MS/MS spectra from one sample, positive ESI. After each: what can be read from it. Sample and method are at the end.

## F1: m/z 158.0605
58.0660  1; 69.0705  1; 70.0661  5; 71.0499  2; 74.0245  1; 76.0401  1; 83.0862  1; 85.0657  1; 86.0607  6; 86.0969  1; 87.0686  5; 88.0762  1; 98.0607  5; 98.0971  11; 98.9760  1; 102.0921  1; 112.0764  2; 113.0602  2; 130.0656  37 <C9H8N+ loss of CO>; 134.9967  1; 140.1075  4; 158.0605  100 <C10H8NO+ (precursor)>
Ion formula probably C10H8NO+. Estimated probability 0.50. Retention 4.3 min.
Candidates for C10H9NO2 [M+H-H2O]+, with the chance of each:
0.30 Indole-3-acetic acid, O=C(O)Cc1c[nH]c2ccccc12
0.70 none of these

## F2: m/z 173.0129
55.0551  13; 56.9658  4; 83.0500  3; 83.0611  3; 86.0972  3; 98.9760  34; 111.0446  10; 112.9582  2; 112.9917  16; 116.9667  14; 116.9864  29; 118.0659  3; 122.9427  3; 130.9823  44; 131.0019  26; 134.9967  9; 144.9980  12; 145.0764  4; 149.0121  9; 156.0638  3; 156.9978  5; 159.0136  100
Reads as calcium adduct ion (CaC5H9O4+). Estimated probability 0.53. Retention 4.2 min.

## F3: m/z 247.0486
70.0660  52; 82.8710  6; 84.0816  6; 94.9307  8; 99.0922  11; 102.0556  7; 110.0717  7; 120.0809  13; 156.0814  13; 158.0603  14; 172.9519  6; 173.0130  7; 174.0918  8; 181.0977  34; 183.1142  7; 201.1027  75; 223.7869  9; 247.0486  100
Ion formula C13H8N2NaO2+; adduct and structure open. This ion alone may not settle the call. Retention 4.2 min.

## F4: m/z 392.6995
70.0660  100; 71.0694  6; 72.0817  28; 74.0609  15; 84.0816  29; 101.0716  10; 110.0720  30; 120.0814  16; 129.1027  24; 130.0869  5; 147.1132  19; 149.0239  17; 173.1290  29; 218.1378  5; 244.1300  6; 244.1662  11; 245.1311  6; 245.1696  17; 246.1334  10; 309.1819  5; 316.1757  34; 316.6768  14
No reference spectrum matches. No formula scored well. Small ions: 173.1290 C8H17N2O2+, 147.1132 C6H15N2O2+, 129.1027 C6H13N2O+, 120.0814 C8H10N+, 110.0720 C5H8N3+, 101.0716 C4H9N2O+. Possible markers: 120.0814 (phenylalanine immonium), 110.0720 (histidine immonium). Retention 4.4 min.

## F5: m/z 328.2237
70.0660  100 <C4H8N+>; 72.0816  25 <C4H10N+>; 73.8820  2; 84.0816  6 <C5H10N+>; 86.0972  38 <C5H12N+>; 98.0972  2; 100.9817  3; 106.0505  4; 110.0718  4; 116.0711  39 <C5H10NO2+>; 140.0910  2; 167.1547  3; 169.1341  15 <C9H17N2O+>; 185.1651  25 <C10H21N2O+>; 197.1296  10 <C10H17N2O2+>; 213.1600  10 <C11H21N2O2+>; 215.1395  16 <C10H19N2O3+>; 229.1553  79 <C11H21N2O3+ loss of C5H9NO>; 278.9217  3; 328.2239  23 <C16H30N3O4+ (precursor)>
[M+H]+ of C16H29N3O4; a weak lead is Leu-Val-Pro, CC(C)CC(N)C(=O)NC(C(=O)N1CCCC1C(=O)O)C(C)C or something close to it. Estimated probability 0.52. Retention 4.3 min.
Candidates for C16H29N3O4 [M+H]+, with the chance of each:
0.14 Ile-Val-Pro, CCC(C)C(N)C(=O)NC(C(=O)N1CCCC1C(=O)O)C(C)C
0.06 Leu-Val-Pro, CC(C)CC(N)C(=O)NC(C(=O)N1CCCC1C(=O)O)C(C)C
0.06 Val-Ile-Pro, CCC(C)C(NC(=O)C(N)C(C)C)C(=O)N1CCCC1C(=O)O
0.74 none of these

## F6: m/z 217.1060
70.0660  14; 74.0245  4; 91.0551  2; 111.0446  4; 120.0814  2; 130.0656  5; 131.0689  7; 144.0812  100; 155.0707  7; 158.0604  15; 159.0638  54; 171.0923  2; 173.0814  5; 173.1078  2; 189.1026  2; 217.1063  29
C13H14NO2+; most likely C13H13NO2 as [M+H]+. No structure assigned. What was isolated is the M+1 isotope of that ion. Estimated probability 0.90. Retention 4.3 min.

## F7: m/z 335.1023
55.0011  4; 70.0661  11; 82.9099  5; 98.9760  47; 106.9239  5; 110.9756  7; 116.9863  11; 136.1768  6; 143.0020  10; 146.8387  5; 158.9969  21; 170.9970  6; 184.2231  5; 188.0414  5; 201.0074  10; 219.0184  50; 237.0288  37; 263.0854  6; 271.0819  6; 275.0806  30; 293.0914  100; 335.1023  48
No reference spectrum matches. No formula scored well. Mass differences fit C2H2O to 293.0914, C2H4O2 to 275.0806. Retention 4.4 min.

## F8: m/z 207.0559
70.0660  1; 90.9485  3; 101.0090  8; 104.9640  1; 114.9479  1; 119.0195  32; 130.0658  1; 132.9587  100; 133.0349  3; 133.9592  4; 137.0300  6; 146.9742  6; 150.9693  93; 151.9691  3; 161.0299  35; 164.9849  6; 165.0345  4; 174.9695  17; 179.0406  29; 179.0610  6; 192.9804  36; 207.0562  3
Ion formula probably C13H7N2O+. May be an in-source fragment. Some main peaks are unassigned, so the spectrum may be mixed. Retention 4.2 min.

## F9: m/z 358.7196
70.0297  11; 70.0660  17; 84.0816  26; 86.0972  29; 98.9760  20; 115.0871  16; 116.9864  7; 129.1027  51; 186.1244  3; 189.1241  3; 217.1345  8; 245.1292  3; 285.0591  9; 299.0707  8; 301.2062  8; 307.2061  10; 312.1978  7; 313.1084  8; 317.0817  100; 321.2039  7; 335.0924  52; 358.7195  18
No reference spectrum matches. No formula scored well. Small ions: 129.1027 C6H13N2O+, 115.0871 C5H11N2O+, 86.0972 C5H12N+. Possible markers: 86.0972 (leucine or isoleucine immonium). Retention 4.3 min.

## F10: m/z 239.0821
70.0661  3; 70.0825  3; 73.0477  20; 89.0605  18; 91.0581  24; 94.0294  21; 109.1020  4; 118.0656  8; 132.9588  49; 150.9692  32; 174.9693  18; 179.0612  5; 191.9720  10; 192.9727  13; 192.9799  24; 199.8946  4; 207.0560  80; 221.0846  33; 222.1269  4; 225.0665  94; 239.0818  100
C14H11N2O2+; most likely C14H10N2O2 as [M+H]+. No structure assigned. Retention 4.1 min.

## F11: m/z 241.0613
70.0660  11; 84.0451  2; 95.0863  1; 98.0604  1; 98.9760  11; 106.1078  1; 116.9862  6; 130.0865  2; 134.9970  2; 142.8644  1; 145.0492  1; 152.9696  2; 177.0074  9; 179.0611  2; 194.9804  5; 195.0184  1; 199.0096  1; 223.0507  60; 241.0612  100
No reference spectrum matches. Candidate ion formulas, none certain: C13H9N2O3+ 0.96. If right, neutral C13H8N2O3, [M+H]+. Mass differences fit H2O to 223.0507. Retention 4.1 min.

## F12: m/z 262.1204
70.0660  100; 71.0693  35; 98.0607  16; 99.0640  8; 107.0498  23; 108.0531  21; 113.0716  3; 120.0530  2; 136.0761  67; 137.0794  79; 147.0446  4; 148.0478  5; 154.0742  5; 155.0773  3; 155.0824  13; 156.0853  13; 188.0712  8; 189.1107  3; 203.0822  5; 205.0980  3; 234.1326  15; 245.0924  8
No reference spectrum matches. No formula scored well. Small ions: 155.0824 C7H11N2O2+, 136.0761 C8H10NO+, 107.0498 C7H7O+, 98.0607 C5H8NO+. Possible markers: 136.0761 (tyrosine immonium). Retention 4.4 min.

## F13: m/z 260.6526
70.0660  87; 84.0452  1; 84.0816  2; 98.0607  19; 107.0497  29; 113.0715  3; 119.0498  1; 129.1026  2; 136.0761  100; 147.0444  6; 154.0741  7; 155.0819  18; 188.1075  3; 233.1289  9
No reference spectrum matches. No formula scored well. Retention 4.2 min.

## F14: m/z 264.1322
63.0372  2; 68.0622  2; 70.0660  19 <C4H8N+>; 71.0693  9; 79.0963  2; 86.0970  6 <C5H12N+>; 110.8419  2; 116.0710  15 <C5H10NO2+>; 117.0745  10; 120.0814  13 <C8H10N+>; 121.0848  14; 129.9194  2; 134.8822  2; 136.0764  3 <C8H10NO+>; 137.0794  7; 180.0606  2; 206.0347  2; 226.0095  2; 244.1647  2; 245.2721  2; 264.1325  100 <C11H19N3NaO3+ (precursor)>
[M+Na]+ of C11H19N3O3; a weak lead is CC(C)CC1NC(=O)C(CCC(N)=O)NC1=O or something close to it. Likely class: Carboxylic acids and derivatives. This ion alone may not settle the call. Estimated probability 0.58. Retention 4.4 min.

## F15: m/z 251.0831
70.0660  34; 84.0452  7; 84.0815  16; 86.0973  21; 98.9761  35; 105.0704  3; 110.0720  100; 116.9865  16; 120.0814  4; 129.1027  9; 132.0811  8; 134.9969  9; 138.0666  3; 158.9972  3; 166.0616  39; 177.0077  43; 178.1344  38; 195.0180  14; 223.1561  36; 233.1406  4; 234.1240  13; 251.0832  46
Ion formula C10H16N2NaO2S+; adduct and structure open. This ion alone may not settle the call. Retention 4.4 min.

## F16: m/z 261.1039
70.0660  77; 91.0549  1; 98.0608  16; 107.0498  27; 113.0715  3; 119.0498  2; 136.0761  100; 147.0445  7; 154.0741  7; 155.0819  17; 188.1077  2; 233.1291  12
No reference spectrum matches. No formula scored well. Small ions: 155.0819 C7H11N2O2+, 136.0761 C8H10NO+, 107.0498 C7H7O+, 98.0608 C5H8NO+. Possible markers: 136.0761 (tyrosine immonium). Retention 4.4 min.

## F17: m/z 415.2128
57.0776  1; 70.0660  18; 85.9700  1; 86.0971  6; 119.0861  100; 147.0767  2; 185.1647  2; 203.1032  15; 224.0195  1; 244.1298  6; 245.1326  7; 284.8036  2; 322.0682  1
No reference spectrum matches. No formula scored well. Small ions: 119.0861 C9H11+, 86.0971 C5H12N+. Retention 4.2 min.

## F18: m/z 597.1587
51.9256  1; 51.9393  1; 97.0291  46 <C5H5O2+>; 136.0623  100 <C5H6N5+>; 136.9342  1; 144.9826  1; 174.2230  1; 250.0943  3; 268.1048  23; 330.0601  10; 348.0719  6; 444.7935  2; 462.1035  14; 519.4275  2
[M+H]+ of C20H25N10O10P; a weak lead is Nc1ncnc2c1ncn2C1OC(COP(=O)(O)OC2C(CO)OC(n3cnc4c(N)ncnc43)C2O)C(O)C1O or something close to it. Estimated probability 0.52. Retention 4.5 min.
Candidates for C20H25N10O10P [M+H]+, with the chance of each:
0.32 Nc1ncnc2c1ncn2C1OC(COP(=O)(O)OC2C(CO)OC(n3cnc4c(N)ncnc43)C2O)C(O)C1O
0.10 Nc1ncnc2c1ncn2C1OC(COP(=O)(O)OC2C(O)C(CO)OC2n2cnc3c(N)ncnc32)C(O)C1O
0.04 Nc1ncnc2c1ncn2C1OC(COP(=O)(O)OCC2OC(n3cnc4c(N)ncnc43)C(O)C2O)C(O)C1O
0.04 COC1OC(n2cnc3c(N)ncnc32)C(O)C1OP(=O)(O)OCC1OC(n2cnc3c(N)ncnc32)C(O)C1O
0.50 none of these

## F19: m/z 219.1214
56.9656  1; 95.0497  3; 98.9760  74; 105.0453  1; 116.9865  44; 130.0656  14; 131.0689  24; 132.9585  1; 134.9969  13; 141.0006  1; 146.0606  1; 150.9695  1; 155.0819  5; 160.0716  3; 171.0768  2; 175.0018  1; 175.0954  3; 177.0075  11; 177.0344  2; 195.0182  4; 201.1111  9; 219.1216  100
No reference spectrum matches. No formula scored well. Mass differences fit H2O to 201.1111. Retention 4.3 min.

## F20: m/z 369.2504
70.0660  51 <C4H8N+>; 84.0816  32 <C5H10N+>; 86.0973  9 <C5H12N+>; 98.0971  12 <C6H12N+>; 110.0717  3 <C5H8N3+>; 119.1417  3; 130.0867  4 <C6H12NO2+>; 142.0872  3 <C7H12NO2+>; 159.1134  16 <C7H15N2O2+>; 161.1289  15 <C7H17N2O2+>; 167.1551  5 <C10H19N2+>; 181.1340  12 <C10H17N2O+>; 183.1497  33 <C10H19N2O+>; 195.1498  18 <C11H19N2O+>; 197.1653  6 <C11H21N2O+>; 211.1448  6 <C11H19N2O2+>; 222.9122  3; 223.1445  3 <C12H19N2O2+>; 225.1604  14 <C12H21N2O2+>; 272.1979  3 <C13H26N3O3+ loss of C5H7NO>; 333.0798  3; 369.2506  100 <C18H33N4O4+ (precursor)>
Ion formula probably C18H33N4O4+. Estimated probability 0.65. Retention 4.3 min.

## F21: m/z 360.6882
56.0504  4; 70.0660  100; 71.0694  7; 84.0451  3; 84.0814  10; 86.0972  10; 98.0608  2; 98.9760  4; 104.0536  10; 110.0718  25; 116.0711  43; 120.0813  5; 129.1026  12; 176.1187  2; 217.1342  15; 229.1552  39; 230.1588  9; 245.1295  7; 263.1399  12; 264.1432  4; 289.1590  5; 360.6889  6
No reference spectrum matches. No formula scored well. Small ions: 129.1026 C6H13N2O+, 116.0711 C5H10NO2+, 110.0718 C5H8N3+, 86.0972 C5H12N+, 84.0814 C5H10N+. Possible markers: 110.0718 (histidine immonium). Retention 4.4 min.

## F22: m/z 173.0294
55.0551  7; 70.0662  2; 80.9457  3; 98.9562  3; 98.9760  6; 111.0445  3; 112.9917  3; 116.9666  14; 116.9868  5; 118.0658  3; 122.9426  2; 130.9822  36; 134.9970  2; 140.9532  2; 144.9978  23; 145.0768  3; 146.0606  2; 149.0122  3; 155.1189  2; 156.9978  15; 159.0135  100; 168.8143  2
Reads as magnesium adduct ion (MgC4H6N4ONa+). Estimated probability 0.83. Retention 4.1 min.

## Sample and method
Organism: Pseudomonas frederiksbergensis
MS platform: Q Exactive
Preparation in this study: Strains cultured, extracted and analyzed by LC-MS/MS on a Q Exactive.
Run details: strain: OS210
Data set: Tiny Earth JGI strains Batch 1
